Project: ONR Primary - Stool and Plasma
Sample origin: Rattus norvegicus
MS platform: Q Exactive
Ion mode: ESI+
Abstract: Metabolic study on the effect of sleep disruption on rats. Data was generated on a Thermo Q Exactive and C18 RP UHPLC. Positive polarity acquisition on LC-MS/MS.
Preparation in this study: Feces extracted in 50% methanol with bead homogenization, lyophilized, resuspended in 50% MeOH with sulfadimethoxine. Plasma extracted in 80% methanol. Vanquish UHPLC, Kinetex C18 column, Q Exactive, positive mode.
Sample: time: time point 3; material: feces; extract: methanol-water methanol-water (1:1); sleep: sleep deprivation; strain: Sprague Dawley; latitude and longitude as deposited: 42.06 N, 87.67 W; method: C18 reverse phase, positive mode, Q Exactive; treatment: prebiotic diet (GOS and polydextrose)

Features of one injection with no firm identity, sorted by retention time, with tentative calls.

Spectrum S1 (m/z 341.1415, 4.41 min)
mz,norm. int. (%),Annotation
81.0706,4,C6H9+
95.0859,7,C7H11+
99.0443,10,C5H7O2+
133.1012,6,C10H13+
145.1011,5,C11H13+ (loss of C6H12O5S)
147.0805,6,C10H11O+ (loss of C7H14O4S)
148.0882,6,
159.1171,6,C12H15+ (loss of C5H10O5S)
197.1324,4,C15H17+ (loss of C2H8O5S)
199.1123,12,C14H15O+ (loss of C3H10O4S)
199.1486,5,C15H19+ (loss of C2H6O5S)
215.1431,8,C15H19O+ (loss of C2H6O4S)
225.1269,5,C16H17O+ (loss of CH8O4S)
227.0737,34,C11H15O3S+ (loss of C6H10O2)
243.1379,100,C16H19O2+ (loss of CH6O3S)
244.1413,8,
261.1486,99,C16H21O3+ (loss of CH4O2S)
262.1521,9,
323.2369,8,
341.1413,12,C17H25O5S+ (precursor)
Ion formula probably C17H25O5S+. Another ion of the same compound would help confirm this. (p = 0.90)

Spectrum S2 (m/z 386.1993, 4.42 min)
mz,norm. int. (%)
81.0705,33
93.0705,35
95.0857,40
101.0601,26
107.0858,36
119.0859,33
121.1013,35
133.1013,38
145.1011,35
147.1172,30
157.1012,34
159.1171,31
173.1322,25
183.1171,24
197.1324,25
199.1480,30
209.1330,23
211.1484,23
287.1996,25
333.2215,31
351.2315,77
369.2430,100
Fragments with one fitting formula: 173.1322 C13H17+, 159.1171 C12H15+, 157.1012 C12H13+, 147.1172 C11H15+, 145.1011 C11H13+, 133.1013 C10H13+, 121.1013 C9H13+, 119.0859 C9H11+, 107.0858 C8H11+, 101.0601 C5H9O2+, 95.0857 C7H11+, 93.0705 C7H9+, 81.0705 C6H9+. No confident formula. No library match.

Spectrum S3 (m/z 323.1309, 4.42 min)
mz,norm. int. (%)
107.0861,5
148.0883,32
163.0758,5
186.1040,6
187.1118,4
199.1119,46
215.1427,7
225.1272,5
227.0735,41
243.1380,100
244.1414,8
Formula candidates: C17H23O4S+ (84% of fragment height). If right, neutral C17H22O4S, [M+H]+. Assuming C17H23O4S+: assigned ions: 243.1380 C16H19O2+, 227.0735 C11H15O3S+, 225.1272 C16H17O+, 215.1427 C15H19O+, 199.1119 C14H15O+, 187.1118 C13H15O+, 163.0758 C10H11O2+, 107.0861 C8H11+. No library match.

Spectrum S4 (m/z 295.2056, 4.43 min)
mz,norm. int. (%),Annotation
81.0705,10,C6H9+
93.0704,8,C7H9+
95.0861,11,C7H11+
105.0700,7,C8H9+ (loss of C13H18O)
109.1013,6,C8H13+ (loss of C13H14O)
119.0859,8,C9H11+ (loss of C12H16O)
121.1012,6,C9H13+ (loss of C12H14O)
131.0857,9,C10H11+ (loss of C11H16O)
133.1012,7,C10H13+ (loss of C11H14O)
143.0855,7,C11H11+ (loss of C10H16O)
145.1010,6,C11H13+ (loss of C10H14O)
147.1167,7,C11H15+ (loss of C10H12O)
171.1168,22,C13H15+ (loss of C8H12O)
183.1166,6,C14H15+ (loss of C7H12O)
221.1318,6,C17H17+ (loss of C4H10O)
225.1640,9,C17H21+ (loss of C4H6O)
227.0733,8,
237.1637,12,C18H21+ (loss of C3H6O)
251.1801,8,C19H23+ (loss of C2H4O)
277.1916,16,
277.2170,6,
295.2048,100,C21H27O+ (precursor)
Ion formula probably C21H27O+. (p = 0.85).
Structure candidates for C21H28O2 [M+H-H2O]+, most likely first: C#CC1(O)C=CC2C3CCC4CC(=O)CCC4(C)C3CCC21C: 0.11; Tibolone, C#CC1(O)CCC2C3C(C)CC4=C(CCC(=O)C4)C3CCC21C: 0.09; CC(C)(O)c1ccc2c(c1)CCC1C2CCC2(C)C(=O)CCC12 (in silico): 0.06; dydrogesterone, CC(=O)C1CCC2C3C=CC4=CC(=O)CCC4(C)C3CCC12C: 0.06; C#CC1(O)CCC2(C)C(=CCC3C4CCC(=O)C4(C)CCC32)C1: 0.03; something else: 0.65

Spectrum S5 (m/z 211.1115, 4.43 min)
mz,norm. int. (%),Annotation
56.9656,2,
69.0341,3,C4H5O+ (loss of C11H10)
95.0862,1,C7H11+ (loss of C8H4O)
100.0990,1,
124.9538,1,
155.0858,4,C12H11+ (loss of C3H4O)
157.1018,2,C12H13+ (loss of C3H2O)
161.0985,1,
165.0697,2,C13H9+ (loss of C2H6O)
167.0708,4,
167.0860,5,C13H11+ (loss of C2H4O)
169.1006,6,C13H13+ (loss of C2H2O)
178.0771,2,C14H10+•
180.2076,2,
181.0638,3,
181.1016,2,C14H13+ (loss of CH2O)
183.1169,12,C14H15+ (loss of CO)
193.0647,3,
193.1011,18,C15H13+ (loss of H2O)
194.1046,2,
196.0885,10,C14H12O+•
211.1117,100,C15H15O+ (precursor)
C15H15O+; most likely C15H14O as [M+H]+. No structure assigned. (p = 0.83)

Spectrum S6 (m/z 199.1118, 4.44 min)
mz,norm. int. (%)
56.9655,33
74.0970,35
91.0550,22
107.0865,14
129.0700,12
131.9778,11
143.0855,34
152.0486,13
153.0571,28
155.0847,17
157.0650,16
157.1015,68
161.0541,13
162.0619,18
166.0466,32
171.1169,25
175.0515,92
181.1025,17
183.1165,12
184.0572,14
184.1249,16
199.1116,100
Ion formula probably C14H15O+.

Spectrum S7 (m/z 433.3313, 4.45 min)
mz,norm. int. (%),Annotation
69.0706,25,C5H9+
81.0704,62,C6H9+
93.0704,29,C7H9+
95.0860,57,C7H11+
99.0808,32,C6H11O+
105.0703,31,C8H9+
107.0861,33,C8H11+
109.1015,79,C8H13+
119.0857,30,C9H11+
121.1013,31,C9H13+
131.0856,24,C10H11+
133.1013,24,C10H13+
135.1169,25,C10H15+
145.1010,47,C11H13+
147.1169,34,C11H15+
157.1013,32,C12H13+
159.1168,36,C12H15+
199.1483,22,C15H19+
379.3000,53,C27H39O+ (loss of 3 H2O)
397.3093,100,
415.3242,61,
433.3339,95,C27H45O4+ (precursor)
Composition C27H45O4+; not identified further. Class: Steroids and steroid derivatives. (p = 1.00)

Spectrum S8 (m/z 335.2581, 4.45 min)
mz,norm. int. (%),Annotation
81.0705,39,C6H9+
93.0703,27,C7H9+
105.0703,27,C8H9+
107.0859,48,C8H11+
109.1014,43,C8H13+
119.0857,29,C9H11+
121.1014,37,C9H13+
123.1171,28,C9H15+
133.1016,31,C10H13+
135.1171,35,C10H15+
147.1166,40,C11H15+ (loss of C10H20O3)
149.1328,49,C11H17+ (loss of C10H18O3)
157.1013,32,C12H13+ (loss of C9H22O3)
159.1169,34,C12H15+ (loss of C9H20O3)
161.1328,26,C12H17+ (loss of C9H18O3)
166.0863,54,
173.1325,27,C13H17+ (loss of C8H18O3)
210.1122,59,
255.2105,37,C19H27+ (loss of C2H8O3)
281.2266,56,C21H29+ (loss of 3 H2O)
299.2360,100,
335.2596,45,C21H35O3+ (precursor)
C21H35O3+; most likely C21H34O3 as [M+H]+. No structure assigned. (p = 0.82).
Structure candidates for C21H34O3 [M+H]+, most likely first: 11-Keto-pregnanediol, CC(O)C1CCC2C3CCC4CC(O)CCC4(C)C3C(=O)CC12C: 0.21; CC(=O)C1CCC2C3CC(O)C4CC(O)CCC4(C)C3CCC12C: 0.12; CC(O)C1(O)CCC2C3CC=C4CC(O)CCC4(C)C3CCC21C: 0.11; something else: 0.56
